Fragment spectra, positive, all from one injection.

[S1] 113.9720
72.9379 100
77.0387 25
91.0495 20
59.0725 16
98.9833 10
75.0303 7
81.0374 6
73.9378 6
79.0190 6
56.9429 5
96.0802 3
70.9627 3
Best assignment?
Likely inorganic or metal-containing ion. This scan alone may not settle the call. RT 1.8 min.

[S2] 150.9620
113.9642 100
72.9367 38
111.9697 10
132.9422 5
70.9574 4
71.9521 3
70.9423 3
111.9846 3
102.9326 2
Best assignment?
Likely inorganic or metal-containing ion. RT 1.8 min.

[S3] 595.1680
287.0541 100 C15H11O6+
127.0392 62 C6H7O3+
139.0381 49 C7H7O3+
425.0867 46
427.1004 44 C22H19O9+
291.0898 42 C8H19O11+
275.0533 36 C14H11O6+
305.0640 32 C15H13O7+
443.0959 31 C22H19O10+
409.0873 30
179.0373 28
299.0557 26 C16H11O6+
317.0681 26 C16H13O7+
289.0701 25 C15H13O6+
263.0524 24 C13H11O6+
301.0691 18 C16H13O6+
247.0598 17 C13H11O5+
426.0865 17
307.0822 16 C15H15O7+
410.0982 15
163.0388 15 C9H7O3+
271.0584 13 C15H11O5+
Best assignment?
Ion formula probably C27H31O15+. Likely class: Flavonoids. RT 1.8 min.

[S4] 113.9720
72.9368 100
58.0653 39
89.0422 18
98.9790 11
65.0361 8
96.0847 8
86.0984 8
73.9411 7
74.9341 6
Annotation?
Likely inorganic or metal-containing ion. RT 1.8 min.

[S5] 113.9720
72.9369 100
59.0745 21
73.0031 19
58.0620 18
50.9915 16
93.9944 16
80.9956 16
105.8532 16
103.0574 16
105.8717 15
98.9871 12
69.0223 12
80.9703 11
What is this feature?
Likely inorganic or metal-containing ion. This scan alone may not settle the call. RT 1.8 min.

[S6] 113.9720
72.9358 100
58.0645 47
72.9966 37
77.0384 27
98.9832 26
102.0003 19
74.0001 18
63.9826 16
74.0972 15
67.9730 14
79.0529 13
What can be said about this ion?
Likely inorganic or metal-containing ion. This scan alone may not settle the call. RT 1.8 min.

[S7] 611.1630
425.0865 100
287.0565 71 C15H11O6+
139.0390 58 C7H7O3+
317.0627 45
275.0554 32 C14H11O6+
467.0966 28 C24H19O10+
426.0908 26
307.0818 24 C15H15O7+
288.0574 22
485.1061 22 C24H21O11+
299.0568 20 C16H11O6+
179.0363 20
443.0939 20 C22H19O10+
127.0414 19
263.0581 19
289.0663 15
468.1021 13
455.0952 11
592.1170 10
329.0633 10 C17H13O7+
305.0565 10
153.0195 10 C7H5O4+
What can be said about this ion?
Ion formula probably C27H31O16+. RT 1.8 min.

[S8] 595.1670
289.0709 100 C15H13O6+
127.0397 92 C6H7O3+
139.0396 85 C7H7O3+
247.0604 82 C13H11O5+
307.0802 58 C15H15O7+
287.0558 55 C15H11O6+
301.0705 53 C16H13O6+
427.1009 52 C22H19O9+
275.0549 52 C14H11O6+
409.0909 51
425.0868 39
271.0607 39 C15H11O5+
163.0404 38 C9H7O3+
443.0975 26 C22H19O10+
291.0843 25 C15H15O6+
290.0736 20
305.0660 20 C15H13O7+
151.0402 17 C8H7O3+
248.0657 14
428.1050 14
259.0582 14 C14H11O5+
426.0907 13
Identity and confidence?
Ion formula probably C27H31O15+. This scan alone may not settle the call. RT 1.9 min.

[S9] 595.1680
127.0397 100 C6H7O3+
287.0548 96 C15H11O6+
139.0394 89 C7H7O3+
289.0708 82 C15H13O6+
275.0555 69 C14H11O6+
247.0599 66 C13H11O5+
291.0864 61 C15H15O6+
409.0920 54
425.0854 54
427.1026 54 C22H19O9+
301.0709 47 C16H13O6+
307.0824 47 C15H15O7+
305.0644 36 C15H13O7+
443.0974 36 C22H19O10+
271.0608 35 C15H11O5+
317.0665 28 C16H13O7+
163.0403 26 C9H7O3+
151.0394 25 C8H7O3+
299.0545 21 C16H11O6+
179.0356 18 C9H7O4+
123.0443 17 C7H7O2+
426.0908 15
Best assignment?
Ion formula probably C27H31O15+. RT 1.9 min.

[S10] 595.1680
287.0548 100 C15H11O6+
291.0857 97 C15H15O6+
127.0392 68 C6H7O3+
305.0654 62 C15H13O7+
275.0550 45 C14H11O6+
139.0396 42 C7H7O3+
425.0872 34
317.0645 31 C16H13O7+
409.0915 30
443.0966 28 C22H19O10+
179.0343 26 C9H7O4+
299.0553 25 C16H11O6+
427.1009 18 C22H19O9+
263.0555 17 C13H11O6+
288.0599 17
292.0894 16
151.0395 14 C8H7O3+
123.0447 13 C7H7O2+
306.0676 12
165.0555 11 C9H9O3+
276.0567 9
444.1010 8
Best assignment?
Ion formula probably C27H31O15+. RT 2.0 min.

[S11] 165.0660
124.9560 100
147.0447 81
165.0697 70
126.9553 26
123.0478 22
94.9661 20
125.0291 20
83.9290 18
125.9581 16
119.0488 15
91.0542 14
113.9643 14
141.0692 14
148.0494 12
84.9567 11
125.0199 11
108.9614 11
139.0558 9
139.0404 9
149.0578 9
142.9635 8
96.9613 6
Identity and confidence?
Likely inorganic or metal-containing ion. This scan alone may not settle the call. RT 2.9 min.

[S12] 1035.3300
309.0972 100 C15H17O7+
147.0451 59 C9H7O2+
449.1078 52 C21H21O11+
310.1009 18
303.0491 17 C15H11O7+
441.1401 13 C20H25O11+
450.1115 12
291.0864 10 C15H15O6+
279.0865 9 C14H15O6+
85.0286 6 C4H5O2+
455.1524 6
129.0552 6 C6H9O3+
148.0485 6
587.1946 6
147.0672 4
165.0549 4 C9H9O3+
293.1010 4
243.0844 3
311.1027 3
442.1439 3
451.1109 2
225.0762 2
What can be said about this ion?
Ion formula probably C48H59O25+. RT 3.5 min.

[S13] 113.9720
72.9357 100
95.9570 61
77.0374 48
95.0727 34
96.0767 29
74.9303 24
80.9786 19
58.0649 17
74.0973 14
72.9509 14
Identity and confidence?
Likely inorganic or metal-containing ion. This scan alone may not settle the call. RT 4.0 min.

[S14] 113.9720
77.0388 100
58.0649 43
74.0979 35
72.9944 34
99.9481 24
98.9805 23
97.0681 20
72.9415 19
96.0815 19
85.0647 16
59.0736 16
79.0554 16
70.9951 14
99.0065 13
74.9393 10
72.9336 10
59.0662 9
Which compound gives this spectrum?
Likely inorganic or metal-containing ion. This scan alone may not settle the call. RT 4.1 min.

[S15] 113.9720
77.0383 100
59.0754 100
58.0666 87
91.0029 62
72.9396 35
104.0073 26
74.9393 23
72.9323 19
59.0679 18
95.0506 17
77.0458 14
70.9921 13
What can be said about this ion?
Likely inorganic or metal-containing ion. This scan alone may not settle the call. RT 4.2 min.

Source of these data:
Source: Camellia sinensis
Run details: material: green tea
Study: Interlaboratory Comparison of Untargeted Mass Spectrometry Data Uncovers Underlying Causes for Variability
